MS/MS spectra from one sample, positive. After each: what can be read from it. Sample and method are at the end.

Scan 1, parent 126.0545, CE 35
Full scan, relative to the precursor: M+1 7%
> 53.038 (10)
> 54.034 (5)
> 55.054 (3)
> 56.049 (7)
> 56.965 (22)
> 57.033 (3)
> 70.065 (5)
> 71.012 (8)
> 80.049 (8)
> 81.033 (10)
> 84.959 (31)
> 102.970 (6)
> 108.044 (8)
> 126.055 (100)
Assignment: Likely formula C6H7NO2 ([M+H]+, ion C6H8NO2+). RT = 10.2 min.
Peaks: 53.038: C4H5+ | 54.034: C3H4N+ | 55.054: C4H7+ | 56.049: C3H6N+ | 57.033: C3H5O+ | 70.065: C4H8N+ | 71.012: C3H3O2+ | 80.049: C5H6N+ | 81.033: C5H5O+ | 108.044: C6H6NO+ | 126.055: C6H8NO2+ precursor
Chance of each structure for C6H7NO2 [M+H]+: 7-methyl-4H-1,4-oxazepin-5-one, CC1=CC(=O)NC=CO1, p=9% | 2-methyl-4H-1,4-oxazepin-5-one, CC1=CNC(=O)C=CO1, p=6% | Cc1occc(=O)c1N (in silico), p=4% | 2-methyl-1,4-oxazepin-6-ol, CC1=CN=CC(O)=CO1, p=3% | Cc1c(N)occc1=O (in silico), p=3% | not listed, p=75%

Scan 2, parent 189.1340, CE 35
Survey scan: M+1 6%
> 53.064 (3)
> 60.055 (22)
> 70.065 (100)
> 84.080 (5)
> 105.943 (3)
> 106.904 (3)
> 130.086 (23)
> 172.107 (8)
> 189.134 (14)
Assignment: Likely Arginine methyl ester, COC(=O)C(N)CCCN=C(N)N or a close isomer (C7H16N4O2, [M+H]+). Class: Carboxylic acids and derivatives. RT = 10.2 min.
Peaks: 70.065: C4H8N+ | 84.080: C5H10N+ | 130.086: C6H12NO2+ | 172.107: C7H14N3O2+ | 189.134: C7H17N4O2+ precursor

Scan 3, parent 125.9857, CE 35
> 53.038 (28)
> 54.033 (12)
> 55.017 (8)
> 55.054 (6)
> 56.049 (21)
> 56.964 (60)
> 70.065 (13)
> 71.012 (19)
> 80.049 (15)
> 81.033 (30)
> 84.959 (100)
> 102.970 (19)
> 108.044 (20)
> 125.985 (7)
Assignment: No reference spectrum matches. Formula: undetermined. The spectrum may be mixed. RT = 10.2 min

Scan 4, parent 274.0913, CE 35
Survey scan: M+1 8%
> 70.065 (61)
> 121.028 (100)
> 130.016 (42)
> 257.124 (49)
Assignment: Best ion formula, uncertain: C11H16NO7+. RT = 10.2 min.
Peaks: 70.065: C4H8N+ | 121.028: C7H5O2+
Chance of each structure for C11H17NO8 [M+H-H2O]+: 5-N-Acetyl-2-deoxy-2,3-didehydro-neuraminic acid, CC(=O)NC1C(O)C=C(C(=O)O)OC1C(O)C(O)CO, p=28% | not listed, p=72%

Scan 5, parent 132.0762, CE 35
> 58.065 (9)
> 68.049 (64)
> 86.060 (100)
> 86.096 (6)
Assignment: Tentatively Creatine, CN(CC(=O)O)C(=N)N (C4H9N3O2, [M+H]+). The spectrum may be mixed. RT = 10.1 min

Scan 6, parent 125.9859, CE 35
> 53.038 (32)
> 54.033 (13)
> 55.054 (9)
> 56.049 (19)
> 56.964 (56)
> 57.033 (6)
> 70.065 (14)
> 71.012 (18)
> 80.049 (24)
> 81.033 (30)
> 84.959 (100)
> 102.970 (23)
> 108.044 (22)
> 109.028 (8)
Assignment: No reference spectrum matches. Formula: undetermined. The spectrum may be mixed. RT = 10.1 min

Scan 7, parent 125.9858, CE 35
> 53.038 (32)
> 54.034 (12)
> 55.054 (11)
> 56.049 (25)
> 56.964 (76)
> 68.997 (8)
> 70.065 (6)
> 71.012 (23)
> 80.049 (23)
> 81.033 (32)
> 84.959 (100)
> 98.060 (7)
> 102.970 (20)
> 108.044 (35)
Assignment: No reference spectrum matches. Formula: undetermined. The spectrum may be mixed. RT = 10.2 min

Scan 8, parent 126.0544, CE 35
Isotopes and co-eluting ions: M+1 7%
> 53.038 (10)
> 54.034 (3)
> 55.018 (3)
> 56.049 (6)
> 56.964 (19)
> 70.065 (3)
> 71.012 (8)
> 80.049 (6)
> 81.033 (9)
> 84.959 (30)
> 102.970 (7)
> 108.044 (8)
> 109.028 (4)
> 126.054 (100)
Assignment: Likely formula C6H7NO2 ([M+H]+, ion C6H8NO2+). RT = 10.2 min.
Peaks: 53.038: C4H5+ | 54.034: C3H4N+ | 55.018: C3H3O+ | 56.049: C3H6N+ | 70.065: C4H8N+ | 71.012: C3H3O2+ | 80.049: C5H6N+ | 81.033: C5H5O+ | 108.044: C6H6NO+ | 109.028: C6H5O2+ | 126.054: C6H8NO2+ precursor
Chance of each structure for C6H7NO2 [M+H]+: 7-methyl-4H-1,4-oxazepin-5-one, CC1=CC(=O)NC=CO1, p=9% | 2-methyl-4H-1,4-oxazepin-5-one, CC1=CNC(=O)C=CO1, p=6% | Cc1occc(=O)c1N (in silico), p=4% | 2-methyl-1,4-oxazepin-6-ol, CC1=CN=CC(O)=CO1, p=3% | Cc1c(N)occc1=O (in silico), p=3% | not listed, p=75%

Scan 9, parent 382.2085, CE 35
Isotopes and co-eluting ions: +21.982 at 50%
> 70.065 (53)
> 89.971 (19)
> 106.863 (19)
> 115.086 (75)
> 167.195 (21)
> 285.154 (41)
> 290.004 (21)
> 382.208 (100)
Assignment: Best ion formula, uncertain: C17H28N5O5+. A better scan would help confirm this. RT = 10.1 min.
Peaks: 70.065: C4H8N+ | 115.086: C5H11N2O+ | 285.154: C12H21N4O4+ | 382.208: C17H28N5O5+ precursor
Chance of each structure for C17H27N5O5 [M+H]+: NC(=O)C1CCCN1C(=O)CNC(=O)C1CC(O)CN1C(=O)C1CCCN1 (in silico), p=10% | not listed, p=90%

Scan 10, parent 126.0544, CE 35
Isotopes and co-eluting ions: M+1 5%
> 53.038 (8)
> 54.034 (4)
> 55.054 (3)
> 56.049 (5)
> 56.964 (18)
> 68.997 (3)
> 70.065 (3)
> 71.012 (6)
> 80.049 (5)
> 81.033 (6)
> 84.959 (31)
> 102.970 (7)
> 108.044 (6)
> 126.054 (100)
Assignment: Likely formula C6H7NO2 ([M+H]+, ion C6H8NO2+). RT = 10.3 min

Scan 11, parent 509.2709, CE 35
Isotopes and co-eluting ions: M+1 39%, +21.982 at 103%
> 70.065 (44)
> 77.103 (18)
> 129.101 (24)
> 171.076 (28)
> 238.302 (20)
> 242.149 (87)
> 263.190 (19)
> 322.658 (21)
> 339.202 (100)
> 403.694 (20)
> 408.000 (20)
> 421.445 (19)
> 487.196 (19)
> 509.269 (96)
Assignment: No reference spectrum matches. Formula: undetermined. RT = 10.1 min

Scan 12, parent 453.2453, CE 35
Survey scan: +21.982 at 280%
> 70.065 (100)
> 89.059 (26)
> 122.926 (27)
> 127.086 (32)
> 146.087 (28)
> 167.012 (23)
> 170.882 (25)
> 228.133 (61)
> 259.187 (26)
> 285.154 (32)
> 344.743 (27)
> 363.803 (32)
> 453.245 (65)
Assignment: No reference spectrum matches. Formula: undetermined. RT = 10.2 min

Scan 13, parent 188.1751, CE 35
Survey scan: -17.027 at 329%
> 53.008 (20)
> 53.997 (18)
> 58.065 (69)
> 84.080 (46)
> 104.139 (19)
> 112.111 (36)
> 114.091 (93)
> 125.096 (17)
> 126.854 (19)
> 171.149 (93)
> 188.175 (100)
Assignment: [M+H]+ of C9H21N3O, probably N8-Acetylspermidine, CC(=O)NCCCCNCCCN. Class: Carboximidic acids and derivatives. RT = 10.3 min.
Peaks: 53.997: C2NO+ | 58.065: C3H8N+ | 84.080: C5H10N+ | 112.111: C7H14N+ | 114.091: C6H12NO+ (*CCCCNC(C)=O) | 171.149: C9H19N2O+ | 188.175: C9H22N3O+ precursor
Chance of each structure for C9H21N3O [M+H]+: N8-Acetylspermidine, CC(=O)NCCCCNCCCN, p=82% | not listed, p=18%

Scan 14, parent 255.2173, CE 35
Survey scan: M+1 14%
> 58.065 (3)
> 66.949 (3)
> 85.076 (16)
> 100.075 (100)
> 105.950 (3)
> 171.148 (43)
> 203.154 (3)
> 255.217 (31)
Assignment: Best ion formula, uncertain: C13H27N4O+. RT = 10.2 min.
Peaks: 85.076: C4H9N2+ | 100.075: C5H10NO+ | 171.148: C9H19N2O+ | 255.217: C13H27N4O+ precursor

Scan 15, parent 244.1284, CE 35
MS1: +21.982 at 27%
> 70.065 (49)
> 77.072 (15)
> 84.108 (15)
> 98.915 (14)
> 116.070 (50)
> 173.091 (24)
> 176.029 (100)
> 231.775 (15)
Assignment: The ion is C10H18N3O4+. A better scan would help confirm this. Much of the strong signal is not assigned to this ion. RT = 10.1 min

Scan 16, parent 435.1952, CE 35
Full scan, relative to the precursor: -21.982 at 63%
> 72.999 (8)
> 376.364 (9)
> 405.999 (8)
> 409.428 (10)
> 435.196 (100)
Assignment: Best ion formula, uncertain: C17H28N6NaO6+. Another ion of the same compound would help confirm this. RT = 10.1 min

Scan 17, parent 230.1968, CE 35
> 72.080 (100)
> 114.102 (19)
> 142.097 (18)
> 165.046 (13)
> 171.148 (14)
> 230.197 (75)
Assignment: Likely formula C10H23N5O ([M+H]+, ion C10H24N5O+). Class: Carboxylic acids and derivatives. RT = 10.2 min.
Peaks: 72.080: C4H10N+ | 114.102: C5H12N3+ | 142.097: C6H12N3O+ | 171.148: C9H19N2O+ | 230.197: C10H24N5O+ precursor
Chance of each structure for C10H23N5O [M+H]+: CC(=O)NCCCNCCCCNC(=N)N (in silico), p=13% | not listed, p=87%

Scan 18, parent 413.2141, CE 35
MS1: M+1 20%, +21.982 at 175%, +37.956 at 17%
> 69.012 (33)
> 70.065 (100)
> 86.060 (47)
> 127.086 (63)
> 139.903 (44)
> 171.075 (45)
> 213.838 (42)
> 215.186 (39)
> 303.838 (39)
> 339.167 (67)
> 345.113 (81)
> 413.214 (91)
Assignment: Best ion formula, uncertain: C17H29N6O6+. A better scan would help confirm this. RT = 10.1 min

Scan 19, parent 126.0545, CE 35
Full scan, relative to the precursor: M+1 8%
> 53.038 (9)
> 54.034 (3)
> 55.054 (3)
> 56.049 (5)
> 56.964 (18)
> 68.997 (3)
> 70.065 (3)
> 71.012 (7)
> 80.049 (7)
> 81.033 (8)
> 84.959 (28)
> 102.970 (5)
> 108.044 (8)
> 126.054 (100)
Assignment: Likely formula C6H7NO2 ([M+H]+, ion C6H8NO2+). RT = 10.1 min

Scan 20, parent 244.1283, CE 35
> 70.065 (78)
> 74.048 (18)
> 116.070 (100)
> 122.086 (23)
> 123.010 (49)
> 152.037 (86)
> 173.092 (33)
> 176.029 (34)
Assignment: Likely formula C10H17N3O4 ([M+H]+, ion C10H18N3O4+). A better scan would help confirm this. RT = 10.2 min.
Peaks: 70.065: C4H8N+ | 116.070: C5H10NO2+ | 173.092: C7H13N2O3+
Chance of each structure for C10H17N3O4 [M+H]+: alanylglycyl-proline, CC(N)C(=O)NCC(=O)N1CCCC1C(=O)O, p=6% | NCCC(=O)NCC(=O)N1CCCC1C(=O)O (in silico), p=6% | not listed, p=88%

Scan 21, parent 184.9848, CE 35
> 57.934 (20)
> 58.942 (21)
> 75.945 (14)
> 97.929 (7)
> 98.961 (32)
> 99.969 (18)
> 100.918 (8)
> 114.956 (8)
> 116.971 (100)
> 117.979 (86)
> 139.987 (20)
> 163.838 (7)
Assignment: Reads as inorganic or metal-containing ion. RT = 10.3 min

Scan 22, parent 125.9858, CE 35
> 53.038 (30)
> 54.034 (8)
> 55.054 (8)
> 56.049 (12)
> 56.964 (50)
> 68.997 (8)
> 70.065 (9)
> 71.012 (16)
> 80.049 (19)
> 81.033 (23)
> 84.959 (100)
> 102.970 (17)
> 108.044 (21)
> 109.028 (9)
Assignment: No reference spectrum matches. Formula: undetermined. The spectrum may be mixed. RT = 10.3 min

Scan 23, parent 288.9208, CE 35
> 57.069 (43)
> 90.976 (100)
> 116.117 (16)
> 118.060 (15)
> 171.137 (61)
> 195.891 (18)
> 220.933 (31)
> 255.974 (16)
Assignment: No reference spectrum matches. Formula: undetermined. RT = 10.2 min

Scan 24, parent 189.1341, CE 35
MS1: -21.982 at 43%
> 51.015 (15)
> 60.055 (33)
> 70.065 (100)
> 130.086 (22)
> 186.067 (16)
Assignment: Tentatively Arginine methyl ester, COC(=O)C(N)CCCN=C(N)N (C7H16N4O2, [M+H]+). Class: Carboxylic acids and derivatives. RT = 10.3 min.
Peaks: 70.065: C4H8N+ | 130.086: C6H12NO2+
Chance of each structure for C7H16N4O2 [M+H]+: Arginine methyl ester, COC(=O)C(N)CCCN=C(N)N, p=60% | not listed, p=40%

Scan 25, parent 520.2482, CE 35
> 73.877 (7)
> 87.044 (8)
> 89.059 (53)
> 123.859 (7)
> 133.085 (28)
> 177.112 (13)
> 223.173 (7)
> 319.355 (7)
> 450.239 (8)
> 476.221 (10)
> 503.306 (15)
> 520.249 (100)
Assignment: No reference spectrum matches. Formula: undetermined. The spectrum may be mixed. RT = 10.1 min

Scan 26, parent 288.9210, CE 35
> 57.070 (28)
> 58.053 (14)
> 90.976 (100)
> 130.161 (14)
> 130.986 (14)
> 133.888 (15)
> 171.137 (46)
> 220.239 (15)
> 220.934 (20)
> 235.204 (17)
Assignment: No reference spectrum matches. Formula: undetermined. RT = 10.2 min

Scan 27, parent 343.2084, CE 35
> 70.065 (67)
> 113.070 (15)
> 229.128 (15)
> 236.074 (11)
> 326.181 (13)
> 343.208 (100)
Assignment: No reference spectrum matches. Formula: undetermined. Neutral losses: NH3 to 326.181. RT = 10.1 min

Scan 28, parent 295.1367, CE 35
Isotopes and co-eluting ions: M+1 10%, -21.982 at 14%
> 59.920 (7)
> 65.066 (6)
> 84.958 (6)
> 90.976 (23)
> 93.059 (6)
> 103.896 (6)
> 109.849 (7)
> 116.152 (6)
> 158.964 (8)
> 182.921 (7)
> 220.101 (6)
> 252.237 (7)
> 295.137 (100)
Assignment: Best ion formula, uncertain: C11H20N4NaO4+. Another ion of the same compound would help confirm this. RT = 10.1 min

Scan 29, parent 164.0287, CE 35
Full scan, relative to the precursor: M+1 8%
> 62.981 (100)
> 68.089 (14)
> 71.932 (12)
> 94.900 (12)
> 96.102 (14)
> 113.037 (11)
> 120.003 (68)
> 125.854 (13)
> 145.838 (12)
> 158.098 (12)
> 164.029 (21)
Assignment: Reads as inorganic or metal-containing ion. A better scan would help confirm this. RT = 10.3 min

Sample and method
Sample origin: Homo sapiens
Instrument: Obitrap ID-X Tribrid
Decomposition stage: Fresh
Time: 2-10 days (fresh, pre-placement)
Method: HILIC, positive ESI, metabolomics
Clinical group: deceased body donor
Material: tibial bone
Study: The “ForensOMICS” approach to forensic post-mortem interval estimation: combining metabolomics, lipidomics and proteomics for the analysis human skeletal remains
